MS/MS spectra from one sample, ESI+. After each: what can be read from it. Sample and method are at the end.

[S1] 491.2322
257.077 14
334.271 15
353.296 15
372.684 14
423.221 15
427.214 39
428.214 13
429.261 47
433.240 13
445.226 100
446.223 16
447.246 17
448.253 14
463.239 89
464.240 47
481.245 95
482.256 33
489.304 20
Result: Mass differences fit CH2O2 to 445.226, CH2O2 + H2O to 427.214. Formula: undetermined. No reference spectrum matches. It comes off at 4.5 min.

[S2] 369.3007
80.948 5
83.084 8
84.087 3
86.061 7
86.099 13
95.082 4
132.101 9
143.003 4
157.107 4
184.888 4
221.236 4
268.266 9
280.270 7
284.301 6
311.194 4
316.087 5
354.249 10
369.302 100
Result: Small ions: 86.061 C4H8NO+, 83.084 C6H11+. Formula: undetermined. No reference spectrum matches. It comes off at 7.0 min.

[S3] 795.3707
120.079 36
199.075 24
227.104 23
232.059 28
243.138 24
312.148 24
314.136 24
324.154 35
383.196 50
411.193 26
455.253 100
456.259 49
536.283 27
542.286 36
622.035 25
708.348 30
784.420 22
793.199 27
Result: Ion formula probably C41H52N6NaO9+. This ion alone may not settle the call. It comes off at 2.8 min.
Peaks: 120.079: C6H11NNa+ | 199.075: C13H11O2+ | 243.138: C16H19O2+

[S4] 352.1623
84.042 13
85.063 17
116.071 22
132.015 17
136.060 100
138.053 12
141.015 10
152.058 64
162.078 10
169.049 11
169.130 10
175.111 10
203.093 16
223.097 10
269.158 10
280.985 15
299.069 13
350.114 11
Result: C15H22N5O5+; most likely C15H21N5O5 as [M+H]+. No structure assigned. This scan alone may not settle the call. It comes off at 2.6 min.
Candidates for C15H21N5O5 [M+H]+, with the chance of each: 0.10 CCCCC(=O)OC1C(O)C(CO)OC1n1cnc2c(N)ncnc21 | 0.08 CCCCC(=O)OCC1OC(n2cnc3c(N)ncnc32)C(O)C1O | 0.04 CC(C)CC(=O)OCC1OC(n2cnc3c(N)ncnc32)C(O)C1O | 0.78 none of these
Peaks: 116.071: C5H10NO2+ | 136.060: C4H10NO4+ | 152.058: C7H8N2O2+• | 162.078: C7H8N5+ (loss of C8H14O5) | 169.049: C8H9O4+ (loss of C7H13N5O) | 175.111: C12H15O+ (loss of C3H7N5O4) | 203.093: C10H11N4O+ (loss of C5H11NO4)

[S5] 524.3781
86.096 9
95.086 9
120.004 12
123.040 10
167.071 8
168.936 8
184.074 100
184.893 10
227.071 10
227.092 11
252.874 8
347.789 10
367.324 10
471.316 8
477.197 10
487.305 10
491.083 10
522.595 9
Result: Small ions: 95.086 C7H11+, 86.096 C5H12N+. Tentative formulas, best first: C26H54NO9+, score 0.21. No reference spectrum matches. It comes off at 6.6 min.

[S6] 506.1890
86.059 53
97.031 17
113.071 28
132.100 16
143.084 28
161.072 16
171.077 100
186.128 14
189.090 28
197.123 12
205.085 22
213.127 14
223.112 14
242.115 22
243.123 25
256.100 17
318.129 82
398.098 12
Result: Small ions: 113.071 C5H9N2O+, 86.059 C4H8NO+. Formula: undetermined. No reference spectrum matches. It comes off at 1.5 min.

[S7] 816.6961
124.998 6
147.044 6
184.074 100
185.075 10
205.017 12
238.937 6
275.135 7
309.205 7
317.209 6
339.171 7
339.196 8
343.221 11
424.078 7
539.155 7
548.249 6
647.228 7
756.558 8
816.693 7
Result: Ion formula probably C46H95N3O6P+. It comes off at 6.5 min.
Peaks: 124.998: C4HN2O3+ | 147.044: C9H7O2+ | 184.074: C5H15NO4P+ | 275.135: C8H24N2O6P+ | 816.693: precursor

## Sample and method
Source given for the study: multiple bacteria species
Instrument: maXis
Medium: fecal culture medium with bile salts
Extract: methanol
Strain: Clostridiales bacterium 4_1_37FAA
Time: 72 h anaerobic incubation
Method: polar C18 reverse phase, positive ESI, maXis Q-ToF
Material: bacterial culture
Dataset: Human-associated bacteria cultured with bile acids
